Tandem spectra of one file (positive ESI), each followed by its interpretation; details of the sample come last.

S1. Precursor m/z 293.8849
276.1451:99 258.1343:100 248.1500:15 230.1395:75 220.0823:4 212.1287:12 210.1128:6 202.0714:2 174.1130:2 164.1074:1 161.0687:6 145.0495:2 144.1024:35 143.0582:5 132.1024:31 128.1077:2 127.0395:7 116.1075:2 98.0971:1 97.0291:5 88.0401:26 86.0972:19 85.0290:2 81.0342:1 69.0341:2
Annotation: Fragments with one fitting formula: 88.0401 C3H6NO2+, 86.0972 C5H12N+. Often a marker: 86.0972 (leucine or isoleucine immonium); isomers are possible. Elutes at 286 s.

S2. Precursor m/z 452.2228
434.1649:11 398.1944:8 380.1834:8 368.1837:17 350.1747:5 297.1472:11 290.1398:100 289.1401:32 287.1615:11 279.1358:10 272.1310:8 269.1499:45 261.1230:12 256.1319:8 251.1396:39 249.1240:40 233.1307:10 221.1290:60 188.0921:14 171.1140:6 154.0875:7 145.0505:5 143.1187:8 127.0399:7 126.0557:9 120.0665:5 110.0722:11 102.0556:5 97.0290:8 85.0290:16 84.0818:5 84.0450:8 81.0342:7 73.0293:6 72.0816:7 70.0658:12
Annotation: Fragments with one fitting formula: 171.1140 C8H15N2O2+, 154.0875 C8H12NO2+, 143.1187 C7H15N2O+, 127.0399 C6H7O3+, 126.0557 C6H8NO2+, 110.0722 C5H8N3+, 97.0290 C5H5O2+, 85.0290 C4H5O2+, 84.0450 C4H6NO+, 81.0342 C5H5O+, 72.0816 C4H10N+, 70.0658 C4H8N+. Elutes at 286 s.

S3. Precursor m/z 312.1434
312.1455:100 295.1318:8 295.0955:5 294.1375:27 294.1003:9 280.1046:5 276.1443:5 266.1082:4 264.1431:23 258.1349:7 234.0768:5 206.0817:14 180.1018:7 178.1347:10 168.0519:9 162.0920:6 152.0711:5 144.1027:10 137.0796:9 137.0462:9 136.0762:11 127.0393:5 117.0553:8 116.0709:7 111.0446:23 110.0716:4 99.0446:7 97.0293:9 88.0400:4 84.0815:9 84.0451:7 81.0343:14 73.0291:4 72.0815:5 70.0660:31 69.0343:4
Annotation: Mass differences fit C5H8O4 to 180.1018. Fragments with one fitting formula: 152.0711 C8H10NO2+, 144.1027 C7H14NO2+, 137.0462 C5H5N4O+, 136.0762 C8H10NO+, 127.0393 C6H7O3+, 117.0553 C5H9O3+, 116.0709 C5H10NO2+, 111.0446 C6H7O2+, 110.0716 C5H8N3+, 99.0446 C5H7O2+, 97.0293 C5H5O2+, 88.0400 C3H6NO2+, 84.0815 C5H10N+, 84.0451 C4H6NO+, 81.0343 C5H5O+, 73.0291 C3H5O2+, 72.0815 C4H10N+, 70.0660 C4H8N+, 69.0343 C4H5O+. Often a marker: 136.0762 (tyrosine immonium), 84.0815 (lysine or pipecolate immonium), 84.0451 (glutamate or glutamine fragment); isomers are possible. Elutes at 286 s.

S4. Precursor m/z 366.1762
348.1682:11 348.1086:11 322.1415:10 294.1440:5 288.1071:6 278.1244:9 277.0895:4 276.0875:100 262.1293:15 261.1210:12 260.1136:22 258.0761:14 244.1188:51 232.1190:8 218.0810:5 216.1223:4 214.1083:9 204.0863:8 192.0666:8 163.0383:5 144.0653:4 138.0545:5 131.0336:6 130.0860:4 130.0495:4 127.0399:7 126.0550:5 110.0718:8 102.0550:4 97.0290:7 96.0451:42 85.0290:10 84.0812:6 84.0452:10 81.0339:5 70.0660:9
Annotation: Mass differences fit H2O to 348.1682. Fragments with one fitting formula: 127.0399 C6H7O3+, 126.0550 C6H8NO2+, 110.0718 C5H8N3+, 97.0290 C5H5O2+, 96.0451 C5H6NO+, 85.0290 C4H5O2+, 84.0812 C5H10N+, 84.0452 C4H6NO+, 81.0339 C5H5O+, 70.0660 C4H8N+. Elutes at 286 s.

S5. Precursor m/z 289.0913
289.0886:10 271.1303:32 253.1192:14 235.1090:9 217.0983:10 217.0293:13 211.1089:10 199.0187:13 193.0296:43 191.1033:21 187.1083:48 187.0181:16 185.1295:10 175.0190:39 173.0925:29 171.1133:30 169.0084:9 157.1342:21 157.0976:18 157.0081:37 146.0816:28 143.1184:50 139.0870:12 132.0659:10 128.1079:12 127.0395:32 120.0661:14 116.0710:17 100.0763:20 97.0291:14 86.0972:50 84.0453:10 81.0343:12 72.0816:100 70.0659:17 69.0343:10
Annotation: Mass differences fit C6H10O5 to 127.0395. Fragments with one fitting formula: 173.0925 C7H13N2O3+, 157.0976 C7H13N2O2+, 146.0816 C6H12NO3+, 139.0870 C7H11N2O+, 132.0659 C5H10NO3+, 127.0395 C6H7O3+, 120.0661 C4H10NO3+, 116.0710 C5H10NO2+, 100.0763 C5H10NO+, 97.0291 C5H5O2+, 86.0972 C5H12N+, 84.0453 C4H6NO+, 81.0343 C5H5O+, 72.0816 C4H10N+, 70.0659 C4H8N+, 69.0343 C4H5O+. Often a marker: 86.0972 (leucine or isoleucine immonium), 70.0659 (proline immonium); isomers are possible. Elutes at 286 s.

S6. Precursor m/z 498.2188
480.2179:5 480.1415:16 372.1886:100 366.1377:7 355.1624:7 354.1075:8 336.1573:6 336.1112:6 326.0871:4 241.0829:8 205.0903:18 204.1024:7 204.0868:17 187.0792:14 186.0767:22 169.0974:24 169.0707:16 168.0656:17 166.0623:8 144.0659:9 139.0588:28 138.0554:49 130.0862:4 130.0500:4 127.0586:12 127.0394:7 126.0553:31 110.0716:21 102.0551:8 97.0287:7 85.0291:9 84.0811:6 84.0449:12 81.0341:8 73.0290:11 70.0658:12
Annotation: Best ion formula, uncertain: C20H36NO13+. Elutes at 287 s.
Assigned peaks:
70.0658: C4H8N+
73.0290: C3H5O2+
81.0341: C5H5O+
84.0449: C4H6NO+
84.0811: C5H10N+
85.0291: C4H5O2+
97.0287: C5H5O2+
102.0551: C4H8NO2+
126.0553: C6H8NO2+
127.0394: C6H7O3+
130.0500: C5H8NO3+
130.0862: C6H12NO2+
138.0554: C7H8NO2+
144.0659: C6H10NO3+
168.0656: C8H10NO3+
169.0707: C5H13O6+
186.0767: C8H12NO4+
204.0868: C8H14NO5+
204.1024: C12H14NO2+
205.0903: C15H11N+•
355.1624: C14H27O10+
372.1886: C14H30NO10+

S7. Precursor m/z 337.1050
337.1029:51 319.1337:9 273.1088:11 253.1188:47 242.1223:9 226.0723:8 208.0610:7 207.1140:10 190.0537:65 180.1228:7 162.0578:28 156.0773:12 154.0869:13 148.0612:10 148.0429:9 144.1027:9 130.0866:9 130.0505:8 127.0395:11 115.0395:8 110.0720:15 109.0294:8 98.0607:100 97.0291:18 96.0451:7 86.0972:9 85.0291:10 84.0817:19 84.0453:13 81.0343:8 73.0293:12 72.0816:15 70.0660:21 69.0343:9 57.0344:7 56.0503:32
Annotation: Fragments with one fitting formula: 156.0773 C6H10N3O2+, 154.0869 C8H12NO2+, 148.0612 C5H10NO4+, 144.1027 C7H14NO2+, 130.0866 C6H12NO2+, 130.0505 C5H8NO3+, 127.0395 C6H7O3+, 115.0395 C5H7O3+, 110.0720 C5H8N3+, 109.0294 C6H5O2+, 98.0607 C5H8NO+, 97.0291 C5H5O2+, 96.0451 C5H6NO+, 86.0972 C5H12N+, 85.0291 C4H5O2+, 84.0817 C5H10N+, 81.0343 C5H5O+, 72.0816 C4H10N+, 70.0660 C4H8N+, 69.0343 C4H5O+. Often a marker: 84.0817 (lysine or pipecolate immonium), 70.0660 (proline immonium); isomers are possible. Elutes at 285 s.

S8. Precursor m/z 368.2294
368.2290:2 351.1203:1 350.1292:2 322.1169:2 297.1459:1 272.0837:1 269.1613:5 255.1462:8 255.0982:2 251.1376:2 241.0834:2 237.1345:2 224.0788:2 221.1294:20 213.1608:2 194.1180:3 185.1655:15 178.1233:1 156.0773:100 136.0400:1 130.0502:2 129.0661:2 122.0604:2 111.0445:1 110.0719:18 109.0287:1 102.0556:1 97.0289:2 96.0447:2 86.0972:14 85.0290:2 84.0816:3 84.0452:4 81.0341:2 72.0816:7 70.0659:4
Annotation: Ion C17H30N5O4+, likely [M+H]+ of C17H29N5O4; structure open. Elutes at 286 s.
Assigned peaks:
72.0816: C4H10N+
86.0972: C5H12N+
110.0719: C5H8N3+
156.0773: C6H10N3O2+
185.1655: C10H21N2O+
221.1294: C12H17N2O2+
255.1462: C11H19N4O3+
269.1613: C12H21N4O3+
368.2290: C17H30N5O4+ precursor
Candidates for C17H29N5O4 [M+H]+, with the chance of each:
CCC(C)C(N)C(=O)NC(C(=O)NC(Cc1cnc[nH]1)C(=O)O)C(C)C (30%)
CC(C)CC(N)C(=O)NC(C(=O)NC(Cc1cnc[nH]1)C(=O)O)C(C)C (3%)
none of these (67%)

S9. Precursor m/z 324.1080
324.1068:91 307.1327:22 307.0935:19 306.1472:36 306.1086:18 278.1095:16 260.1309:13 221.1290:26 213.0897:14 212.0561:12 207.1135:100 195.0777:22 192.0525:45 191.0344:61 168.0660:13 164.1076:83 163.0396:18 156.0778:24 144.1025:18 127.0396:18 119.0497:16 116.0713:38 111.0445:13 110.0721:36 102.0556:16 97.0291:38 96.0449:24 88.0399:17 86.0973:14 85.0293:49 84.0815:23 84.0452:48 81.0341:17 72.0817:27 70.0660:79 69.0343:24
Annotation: Fragments with one fitting formula: 168.0660 C8H10NO3+, 164.1076 C10H14NO+, 156.0778 C6H10N3O2+, 144.1025 C7H14NO2+, 127.0396 C6H7O3+, 116.0713 C5H10NO2+, 111.0445 C6H7O2+, 110.0721 C5H8N3+, 102.0556 C4H8NO2+, 97.0291 C5H5O2+, 96.0449 C5H6NO+, 88.0399 C3H6NO2+, 86.0973 C5H12N+, 85.0293 C4H5O2+, 84.0815 C5H10N+, 84.0452 C4H6NO+, 81.0341 C5H5O+, 70.0660 C4H8N+, 69.0343 C4H5O+. Often a marker: 110.0721 (histidine immonium), 84.0815 (lysine or pipecolate immonium), 84.0452 (glutamate or glutamine fragment); isomers are possible. Elutes at 285 s.

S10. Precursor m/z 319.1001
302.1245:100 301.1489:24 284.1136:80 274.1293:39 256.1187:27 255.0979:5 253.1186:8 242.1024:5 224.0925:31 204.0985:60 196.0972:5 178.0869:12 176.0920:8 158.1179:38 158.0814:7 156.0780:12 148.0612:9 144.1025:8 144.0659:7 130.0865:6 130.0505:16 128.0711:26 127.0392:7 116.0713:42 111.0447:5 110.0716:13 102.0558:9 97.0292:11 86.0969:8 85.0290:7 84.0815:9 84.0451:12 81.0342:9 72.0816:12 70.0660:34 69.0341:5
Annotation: Fragments with one fitting formula: 148.0612 C5H10NO4+, 144.1025 C7H14NO2+, 144.0659 C6H10NO3+, 130.0865 C6H12NO2+, 130.0505 C5H8NO3+, 128.0711 C6H10NO2+, 127.0392 C6H7O3+, 116.0713 C5H10NO2+, 111.0447 C6H7O2+, 110.0716 C5H8N3+, 102.0558 C4H8NO2+, 97.0292 C5H5O2+, 86.0969 C5H12N+, 85.0290 C4H5O2+, 84.0815 C5H10N+, 84.0451 C4H6NO+, 81.0342 C5H5O+, 72.0816 C4H10N+, 70.0660 C4H8N+. Often a marker: 70.0660 (proline immonium); isomers are possible. Elutes at 287 s.

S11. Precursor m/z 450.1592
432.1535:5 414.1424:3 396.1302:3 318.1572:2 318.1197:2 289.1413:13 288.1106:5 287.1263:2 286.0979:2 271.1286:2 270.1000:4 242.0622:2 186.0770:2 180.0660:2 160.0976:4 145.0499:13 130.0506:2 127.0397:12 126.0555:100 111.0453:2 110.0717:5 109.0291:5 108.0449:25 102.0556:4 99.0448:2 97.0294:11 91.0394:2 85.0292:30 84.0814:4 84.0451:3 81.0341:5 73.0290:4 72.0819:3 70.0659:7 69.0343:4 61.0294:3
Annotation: Ion C18H28NO12+, likely [M+H]+ of C18H27NO12; structure open. Elutes at 285 s.
Assigned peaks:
69.0343: C4H5O+
70.0659: C4H8N+
81.0341: C5H5O+
84.0814: C5H10N+
85.0292: C4H5O2+
97.0294: C5H5O2+
108.0449: C6H6NO+
109.0291: C6H5O2+
126.0555: C6H8NO2+
127.0397: C6H7O3+
145.0499: C6H9O4+
160.0976: C7H14NO3+
432.1535: C18H26NO11+

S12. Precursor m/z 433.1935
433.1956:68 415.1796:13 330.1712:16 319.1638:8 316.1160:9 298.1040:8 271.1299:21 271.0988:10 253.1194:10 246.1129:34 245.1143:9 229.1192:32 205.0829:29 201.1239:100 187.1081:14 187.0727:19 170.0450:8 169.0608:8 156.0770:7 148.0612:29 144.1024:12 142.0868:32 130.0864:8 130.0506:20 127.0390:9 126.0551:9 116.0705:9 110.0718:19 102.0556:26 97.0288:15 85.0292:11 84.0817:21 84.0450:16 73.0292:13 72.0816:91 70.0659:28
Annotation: Ion C17H29N4O9+, likely [M+H]+ of C17H28N4O9; structure open. This scan alone may not settle the call. Elutes at 287 s.
Assigned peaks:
70.0659: C4H8N+
72.0816: C4H10N+
73.0292: C3H5O2+
84.0450: C4H6NO+
84.0817: C5H10N+
85.0292: C4H5O2+
97.0288: C5H5O2+
102.0556: C4H8NO2+
110.0718: C5H8N3+
116.0705: C5H10NO2+
126.0551: C6H8NO2+
127.0390: C6H7O3+
130.0506: C5H8NO3+
130.0864: C6H12NO2+
142.0868: C7H12NO2+
144.1024: C7H14NO2+
148.0612: C5H10NO4+
156.0770: C6H10N3O2+
169.0608: C7H9N2O3+
170.0450: C7H8NO4+
187.0727: C7H11N2O4+
187.1081: C8H15N2O3+
201.1239: C9H17N2O3+
205.0829: C7H13N2O5+
229.1192: C10H17N2O4+
245.1143: C10H17N2O5+
246.1129: C14H16NO3+
253.1194: C12H17N2O4+
271.1299: C12H19N2O5+
298.1040: C12H16N3O6+
316.1160: C12H18N3O7+
433.1956: C17H29N4O9+ precursor

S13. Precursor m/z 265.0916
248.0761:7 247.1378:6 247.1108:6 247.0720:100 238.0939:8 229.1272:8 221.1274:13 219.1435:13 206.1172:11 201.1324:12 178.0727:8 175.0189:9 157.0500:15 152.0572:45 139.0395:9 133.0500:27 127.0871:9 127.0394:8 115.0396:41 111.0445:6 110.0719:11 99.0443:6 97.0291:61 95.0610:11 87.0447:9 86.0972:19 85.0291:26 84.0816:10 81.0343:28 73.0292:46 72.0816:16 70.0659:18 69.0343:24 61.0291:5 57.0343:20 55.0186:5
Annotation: Mass differences fit C5H8O4 to 133.0500, C6H12O6 to 85.0291. Fragments with one fitting formula: 139.0395 C7H7O3+, 133.0500 C5H9O4+, 127.0871 C6H11N2O+, 127.0394 C6H7O3+, 115.0396 C5H7O3+, 111.0445 C6H7O2+, 110.0719 C5H8N3+, 99.0443 C5H7O2+, 97.0291 C5H5O2+, 95.0610 C5H7N2+, 87.0447 C4H7O2+, 86.0972 C5H12N+, 85.0291 C4H5O2+, 84.0816 C5H10N+, 81.0343 C5H5O+, 73.0292 C3H5O2+, 72.0816 C4H10N+, 70.0659 C4H8N+, 69.0343 C4H5O+, 61.0291 C2H5O2+, 55.0186 C3H3O+. Often a marker: 86.0972 (leucine or isoleucine immonium), 70.0659 (proline immonium); isomers are possible. Elutes at 286 s.

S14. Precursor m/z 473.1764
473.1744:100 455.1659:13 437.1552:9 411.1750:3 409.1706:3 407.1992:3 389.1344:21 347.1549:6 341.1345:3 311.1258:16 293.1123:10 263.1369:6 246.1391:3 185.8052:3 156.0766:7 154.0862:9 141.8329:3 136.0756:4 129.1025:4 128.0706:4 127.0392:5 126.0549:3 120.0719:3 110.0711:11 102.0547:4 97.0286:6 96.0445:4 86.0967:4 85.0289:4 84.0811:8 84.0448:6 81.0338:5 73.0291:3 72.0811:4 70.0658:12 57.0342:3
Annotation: Mass differences fit C6H10O5 to 311.1258. Fragments with one fitting formula: 129.1025 C6H13N2O+, 127.0392 C6H7O3+, 97.0286 C5H5O2+, 96.0445 C5H6NO+, 86.0967 C5H12N+, 85.0289 C4H5O2+, 84.0811 C5H10N+, 84.0448 C4H6NO+, 81.0338 C5H5O+, 73.0291 C3H5O2+, 72.0811 C4H10N+, 70.0658 C4H8N+, 57.0342 C3H5O+. Often a marker: 86.0967 (leucine or isoleucine immonium), 84.0811 (lysine or pipecolate immonium), 84.0448 (glutamate or glutamine fragment); isomers are possible. Elutes at 287 s.

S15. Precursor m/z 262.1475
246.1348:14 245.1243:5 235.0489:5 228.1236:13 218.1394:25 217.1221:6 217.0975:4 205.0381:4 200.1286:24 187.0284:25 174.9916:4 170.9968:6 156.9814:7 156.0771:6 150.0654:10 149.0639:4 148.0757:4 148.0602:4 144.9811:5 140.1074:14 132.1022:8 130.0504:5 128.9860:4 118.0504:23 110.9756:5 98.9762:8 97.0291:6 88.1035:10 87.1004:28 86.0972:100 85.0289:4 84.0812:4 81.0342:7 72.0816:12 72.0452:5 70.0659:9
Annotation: Tentative formulas, best first: C12H24NO3S+ (49% of fragment height). Fragments with one fitting formula: 140.1074 C8H14NO+, 132.1022 C6H14NO2+, 130.0504 C5H8NO3+, 118.0504 C4H8NO3+, 86.0972 C5H12N+, 72.0816 C4H10N+, 70.0659 C4H8N+. Often a marker: 86.0972 (leucine or isoleucine immonium); isomers are possible. Elutes at 287 s.

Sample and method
Source given for the study: cereal vinegar sediment (food)
Instrument: Q Exactive HF-X
Material: cereal vinegar sediment
Method: positive mode, HSS T3, Q Exactive HF-X
Extract: 80% methanol
Dataset: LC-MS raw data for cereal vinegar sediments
